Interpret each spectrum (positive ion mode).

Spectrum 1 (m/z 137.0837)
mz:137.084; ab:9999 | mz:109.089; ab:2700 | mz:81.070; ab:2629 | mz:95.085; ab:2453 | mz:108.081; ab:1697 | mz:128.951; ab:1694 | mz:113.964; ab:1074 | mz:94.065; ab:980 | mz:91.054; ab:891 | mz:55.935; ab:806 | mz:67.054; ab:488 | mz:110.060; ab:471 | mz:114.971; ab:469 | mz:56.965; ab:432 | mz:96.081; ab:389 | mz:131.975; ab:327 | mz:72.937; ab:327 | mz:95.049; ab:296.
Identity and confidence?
Precursor loses CO to 109.089. Small ions: 110.060 C6H8NO+, 108.081 C7H10N+, 96.081 C6H10N+, 95.085 C7H11+, 95.049 C6H7O+, 94.065 C6H8N+, 91.054 C7H7+, 81.070 C6H9+, 67.054 C5H7+. Often a marker: 91.054 (benzyl or tropylium); isomers are possible. No formula scored well. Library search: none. Elutes at 162 s.

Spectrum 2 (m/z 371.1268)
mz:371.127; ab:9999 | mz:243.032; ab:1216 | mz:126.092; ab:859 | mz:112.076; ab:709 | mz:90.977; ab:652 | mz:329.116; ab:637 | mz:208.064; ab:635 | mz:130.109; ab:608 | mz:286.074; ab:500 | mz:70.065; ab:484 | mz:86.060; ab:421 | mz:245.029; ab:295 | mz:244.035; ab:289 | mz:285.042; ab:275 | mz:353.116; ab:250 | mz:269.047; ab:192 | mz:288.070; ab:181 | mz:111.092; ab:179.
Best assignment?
Ion formula probably C19H20ClN4O2+. This ion alone may not settle the call. Elutes at 164 s.
Peaks:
  371.127 C19H20ClN4O2+ precursor
  353.116 C19H18ClN4O+ (H2O lost)
  329.116 C17H18ClN4O+ (C2H2O lost)
  286.074 C15H13ClN3O+ (C4H7NO lost)
  243.032 C13H8ClN2O+ (C6H12N2O lost)
  208.064 C10H11ClN3+ (C9H9NO2 lost)
  126.092 C7H12NO+
  112.076 C6H10NO+
  111.092 C6H11N2+
  86.060 C4H8NO+
  70.065 C4H8N+

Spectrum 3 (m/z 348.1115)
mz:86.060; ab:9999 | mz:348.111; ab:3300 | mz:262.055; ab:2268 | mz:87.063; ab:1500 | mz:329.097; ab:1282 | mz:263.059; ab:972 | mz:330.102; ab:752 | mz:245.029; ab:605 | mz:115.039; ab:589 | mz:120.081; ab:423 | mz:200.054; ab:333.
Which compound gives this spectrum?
Ion formula probably C14H22NO7S+. This ion alone may not settle the call. Elutes at 165 s.
Peaks:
  348.111 C14H22NO7S+ precursor
  330.102 C14H20NO6S+ (H2O lost)
  120.081 C8H10N+
  115.039 C5H7O3+
  86.060 C4H8NO+

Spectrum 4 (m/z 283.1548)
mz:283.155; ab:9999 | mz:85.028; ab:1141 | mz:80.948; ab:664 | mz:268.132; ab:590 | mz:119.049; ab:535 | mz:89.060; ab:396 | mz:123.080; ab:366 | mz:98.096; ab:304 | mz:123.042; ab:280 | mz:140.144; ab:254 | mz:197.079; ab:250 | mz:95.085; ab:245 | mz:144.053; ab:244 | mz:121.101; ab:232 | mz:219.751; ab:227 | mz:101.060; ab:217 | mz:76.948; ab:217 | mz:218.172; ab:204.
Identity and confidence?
Ion formula probably C15H23O5+. This scan alone may not settle the call. Elutes at 165 s.

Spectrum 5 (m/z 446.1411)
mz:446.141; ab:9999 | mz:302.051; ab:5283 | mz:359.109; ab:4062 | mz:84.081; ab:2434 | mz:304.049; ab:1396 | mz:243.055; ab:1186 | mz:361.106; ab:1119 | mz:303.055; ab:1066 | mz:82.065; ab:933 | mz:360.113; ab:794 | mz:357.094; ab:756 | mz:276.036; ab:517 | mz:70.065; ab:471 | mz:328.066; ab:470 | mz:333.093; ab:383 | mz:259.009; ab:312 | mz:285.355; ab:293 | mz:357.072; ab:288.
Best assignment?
Small ions: 84.081 C5H10N+, 82.065 C5H8N+, 70.065 C4H8N+. Often a marker: 84.081 (lysine or pipecolate immonium); isomers are possible. No formula scored well. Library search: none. Elutes at 167 s.

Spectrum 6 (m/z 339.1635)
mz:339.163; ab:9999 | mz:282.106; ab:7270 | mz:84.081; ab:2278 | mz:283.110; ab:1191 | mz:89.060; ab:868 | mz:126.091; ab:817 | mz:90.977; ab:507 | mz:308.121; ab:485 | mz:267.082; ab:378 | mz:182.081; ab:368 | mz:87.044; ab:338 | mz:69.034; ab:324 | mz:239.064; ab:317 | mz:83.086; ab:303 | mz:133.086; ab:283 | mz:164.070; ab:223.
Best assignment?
Small ions: 126.091 C7H12NO+, 89.060 C4H9O2+, 84.081 C5H10N+. Often a marker: 84.081 (lysine or pipecolate immonium); isomers are possible. No formula scored well. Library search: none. Elutes at 168 s.

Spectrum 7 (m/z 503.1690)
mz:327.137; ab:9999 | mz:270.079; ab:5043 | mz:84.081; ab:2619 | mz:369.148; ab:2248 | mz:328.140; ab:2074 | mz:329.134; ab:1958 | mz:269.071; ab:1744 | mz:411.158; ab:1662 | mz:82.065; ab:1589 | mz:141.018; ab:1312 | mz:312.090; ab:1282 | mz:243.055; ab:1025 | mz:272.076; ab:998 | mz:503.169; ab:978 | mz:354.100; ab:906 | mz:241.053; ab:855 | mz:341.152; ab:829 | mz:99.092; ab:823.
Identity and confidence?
Tentatively Clozapine glucuronide, CN1CCN(C2=Nc3cc(Cl)ccc3N(C3OC(C(=O)O)C(O)C(O)C3O)c3ccccc32)CC1 or a related isomer (C24H27ClN4O6, [M+H]+). Class: Benzodiazepines. Elutes at 169 s.
Peaks:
  503.169 C24H28ClN4O6+ precursor
  354.100 C19H17ClN3O2+ (C5H11NO4 lost)
  327.137 C18H20ClN4+ (C6H8O6 lost)
  312.090 C17H15ClN3O+ (C7H13NO5 lost)
  270.079 C15H13ClN3+
  241.053 C14H10ClN2+
  99.092 C5H11N2+
  84.081 C5H10N+
  82.065 C5H8N+
Chance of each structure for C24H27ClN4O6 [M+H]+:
  Clozapine glucuronide, CN1CCN(C2=Nc3cc(Cl)ccc3N(C3OC(C(=O)O)C(O)C(O)C3O)c3ccccc32)CC1: 36%
  none of these: 64%

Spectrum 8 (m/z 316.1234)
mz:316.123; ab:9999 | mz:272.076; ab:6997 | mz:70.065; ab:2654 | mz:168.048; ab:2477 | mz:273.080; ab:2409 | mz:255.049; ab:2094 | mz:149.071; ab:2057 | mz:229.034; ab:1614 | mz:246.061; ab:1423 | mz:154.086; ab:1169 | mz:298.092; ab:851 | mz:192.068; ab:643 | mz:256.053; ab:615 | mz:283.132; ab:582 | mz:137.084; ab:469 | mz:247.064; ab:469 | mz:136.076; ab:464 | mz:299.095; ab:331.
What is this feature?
Small ions: 136.076 C8H10NO+, 70.065 C4H8N+. Often a marker: 70.065 (proline immonium); isomers are possible. No formula scored well. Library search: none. Elutes at 172 s.

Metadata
Organism: Homo sapiens
Mass spectrometer: Q Exactive
Clinical group: schizophrenia
Material: stool
Method: positive mode, Q Exactive
Project: Schizophrenia and aging study
